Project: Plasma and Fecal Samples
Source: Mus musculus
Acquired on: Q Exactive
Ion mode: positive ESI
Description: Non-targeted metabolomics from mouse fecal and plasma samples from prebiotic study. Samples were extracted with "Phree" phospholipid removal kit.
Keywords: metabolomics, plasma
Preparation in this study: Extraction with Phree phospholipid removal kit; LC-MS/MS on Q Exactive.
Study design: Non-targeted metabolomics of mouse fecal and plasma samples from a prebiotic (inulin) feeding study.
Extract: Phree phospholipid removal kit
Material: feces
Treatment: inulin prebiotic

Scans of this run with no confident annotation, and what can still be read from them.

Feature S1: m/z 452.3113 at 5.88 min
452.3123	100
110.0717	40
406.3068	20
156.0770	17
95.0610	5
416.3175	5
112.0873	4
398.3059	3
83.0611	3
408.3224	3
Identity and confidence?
Likely formula C24H41N3O5 ([M+H]+, ion C24H42N3O5+). Class: Carboxylic acids and derivatives. Estimated probability 0.90.
Candidates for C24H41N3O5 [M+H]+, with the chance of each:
- 9% O=C(O)CCCCCCCCCCCCCCCCC(=O)NC(Cc1cnc[nH]1)C(=O)O (in silico)
- 5% O=C(CCCCCCCC1OC1CCCCCCCCO)NC(Cc1cnc[nH]1)C(=O)O (in silico)
- 86% other
Annotated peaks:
- 83.0611 C4H7N2+
- 95.0610 C5H7N2+
- 110.0717 C5H8N3+
- 112.0873 C5H10N3+
- 156.0770 C6H10N3O2+
- 406.3068 C23H40N3O3+ (loss of CH2O2)
- 408.3224 C23H42N3O3+ (loss of CO2)
- 452.3123 C24H42N3O5+ precursor

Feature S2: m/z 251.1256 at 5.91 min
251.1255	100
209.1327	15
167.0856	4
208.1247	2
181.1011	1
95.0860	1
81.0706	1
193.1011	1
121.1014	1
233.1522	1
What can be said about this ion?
Ion formula C12H20NaO4+; adduct and structure open. This ion alone may not settle the call.

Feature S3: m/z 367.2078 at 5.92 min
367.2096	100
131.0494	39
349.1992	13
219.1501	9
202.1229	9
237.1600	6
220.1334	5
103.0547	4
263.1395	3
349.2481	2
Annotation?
Tentative composition C18H32NaO6+. A better scan would help confirm this. Estimated probability 0.73.
Annotated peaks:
- 103.0547 C8H7+
- 131.0494 C9H7O+
- 349.1992 C18H30NaO5+ (loss of H2O)
- 367.2096 C18H32NaO6+ precursor

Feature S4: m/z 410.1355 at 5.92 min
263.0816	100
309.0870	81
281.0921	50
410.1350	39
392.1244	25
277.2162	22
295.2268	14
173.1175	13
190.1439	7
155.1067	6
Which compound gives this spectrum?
Likely formula C21H19N3O6 ([M+H]+, ion C21H20N3O6+). Estimated probability 0.77.
Candidates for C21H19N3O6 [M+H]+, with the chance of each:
- 15% CC(O)C(NC(=O)c1cc2c([nH]c3ccccc32)c(-c2ccc(CO)o2)n1)C(=O)O (in silico)
- 85% other
Annotated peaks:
- 263.0816 C16H11N2O2+
- 281.0921 C16H13N2O3+
- 309.0870 C17H13N2O4+
- 392.1244 C21H18N3O5+ (loss of H2O)
- 410.1350 C21H20N3O6+ precursor

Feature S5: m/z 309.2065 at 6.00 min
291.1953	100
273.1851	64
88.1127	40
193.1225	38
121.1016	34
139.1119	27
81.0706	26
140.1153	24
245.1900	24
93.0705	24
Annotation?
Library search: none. No formula scored well. Precursor loses H2O to 291.1953, 2 H2O to 273.1851, CH2O2 + H2O to 245.1900. Small ions: 121.1016 C9H13+, 93.0705 C7H9+, 88.1127 C5H14N+, 81.0706 C6H9+.

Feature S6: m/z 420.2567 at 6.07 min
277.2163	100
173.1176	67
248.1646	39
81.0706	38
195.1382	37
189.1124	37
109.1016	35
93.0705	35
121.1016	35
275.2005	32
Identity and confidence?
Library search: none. Tentative formulas, best first: C24H38NO3S+ (95% of fragment height). The first would be C24H37NO3S as [M+H]+. Assuming C24H38NO3S+: peaks explained: 277.2163 C18H29O2+, 275.2005 C18H27O2+, 248.1646 C15H22NO2+, 195.1382 C12H19O2+, 173.1176 C9H17O3+, 121.1016 C9H13+, 109.1016 C8H13+, 93.0705 C7H9+, 81.0706 C6H9+.

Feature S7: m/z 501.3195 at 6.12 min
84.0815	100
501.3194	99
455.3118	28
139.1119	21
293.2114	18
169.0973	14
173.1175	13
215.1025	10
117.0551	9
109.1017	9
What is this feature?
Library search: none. Tentative formulas, best first: C25H45N2O8+ (96% of fragment height). Small ions: 117.0551 C5H9O3+, 109.1017 C8H13+, 84.0815 C5H10N+. Often a marker: 84.0815 (lysine or pipecolate immonium); isomers are possible.

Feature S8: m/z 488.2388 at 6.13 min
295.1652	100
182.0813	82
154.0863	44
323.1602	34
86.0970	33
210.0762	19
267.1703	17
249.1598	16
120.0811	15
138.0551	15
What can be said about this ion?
Tentative composition C25H34N3O7+. Estimated probability 0.54.
Annotated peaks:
- 86.0970 C5H12N+
- 120.0811 C8H10N+
- 138.0551 C7H8NO2+
- 154.0863 C8H12NO2+
- 182.0813 C9H12NO3+
- 210.0762 C10H12NO4+
- 249.1598 C14H21N2O2+
- 267.1703 C14H23N2O3+
- 295.1652 C15H23N2O4+
- 323.1602 C16H23N2O5+

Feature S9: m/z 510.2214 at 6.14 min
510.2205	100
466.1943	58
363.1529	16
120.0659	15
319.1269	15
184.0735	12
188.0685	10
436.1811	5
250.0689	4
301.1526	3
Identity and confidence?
Tentative composition C24H38NaO8S+. The selected precursor is its M+1 isotope peak.

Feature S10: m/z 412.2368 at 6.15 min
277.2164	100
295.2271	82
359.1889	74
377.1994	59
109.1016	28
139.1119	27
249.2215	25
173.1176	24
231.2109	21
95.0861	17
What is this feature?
Likely formula C18H34O7S ([M+NH4]+, ion C18H38NO7S+). Estimated probability 0.88.
Annotated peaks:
- 95.0861 C7H11+
- 109.1016 C8H13+
- 139.1119 C9H15O+
- 173.1176 C9H17O3+
- 231.2109 C17H27+
- 249.2215 C17H29O+
- 359.1889 C18H31O5S+ (loss of 2 H2O + NH3)
- 377.1994 C18H33O6S+ (loss of H2O + NH3)

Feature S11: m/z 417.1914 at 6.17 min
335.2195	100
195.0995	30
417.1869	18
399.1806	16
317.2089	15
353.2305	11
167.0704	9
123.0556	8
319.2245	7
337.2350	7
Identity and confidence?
Likely formula C18H34O7S ([M+Na]+, ion C18H34NaO7S+). This ion alone may not settle the call. Estimated probability 0.82.
Annotated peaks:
- 167.0704 C9H11O3+
- 195.0995 C9H16NaO3+
- 319.2245 C18H32NaO3+ (loss of H2O4S)
- 335.2195 C18H32NaO4+ (loss of H2O3S)
- 337.2350 C18H34NaO4+ (loss of SO3)
- 353.2305 C18H34NaO5+ (loss of O2S)
- 399.1806 C18H32NaO6S+ (loss of H2O)

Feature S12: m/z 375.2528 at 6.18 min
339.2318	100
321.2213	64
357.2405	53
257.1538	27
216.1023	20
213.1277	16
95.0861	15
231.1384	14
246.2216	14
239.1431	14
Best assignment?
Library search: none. No formula scored well. Precursor loses 2 H2O to 339.2318, 3 H2O to 321.2213. Small ions: 95.0861 C7H11+.

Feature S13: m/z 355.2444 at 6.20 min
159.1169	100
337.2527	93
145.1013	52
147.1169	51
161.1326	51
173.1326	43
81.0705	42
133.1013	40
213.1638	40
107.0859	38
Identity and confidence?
Tentative composition C18H36NaO5+. This ion alone may not settle the call. Estimated probability 0.72.
Annotated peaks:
- 81.0705 C6H9+
- 107.0859 C8H11+
- 133.1013 C10H13+
- 145.1013 C11H13+
- 147.1169 C11H15+
- 159.1169 C12H15+
- 161.1326 C12H17+
- 173.1326 C13H17+
- 213.1638 C16H21+

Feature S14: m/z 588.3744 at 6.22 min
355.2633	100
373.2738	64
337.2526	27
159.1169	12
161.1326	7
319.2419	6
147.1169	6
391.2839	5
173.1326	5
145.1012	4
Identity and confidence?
Likely formula C30H50O10 ([M+NH4]+, ion C30H54NO10+). Much of the strong signal is not assigned to this ion.

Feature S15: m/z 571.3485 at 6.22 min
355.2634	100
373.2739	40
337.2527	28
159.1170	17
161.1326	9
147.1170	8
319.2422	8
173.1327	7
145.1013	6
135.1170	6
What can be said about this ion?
Likely formula C30H50O10 ([M+H]+, ion C30H51O10+). Much of the strong signal is not assigned to this ion.
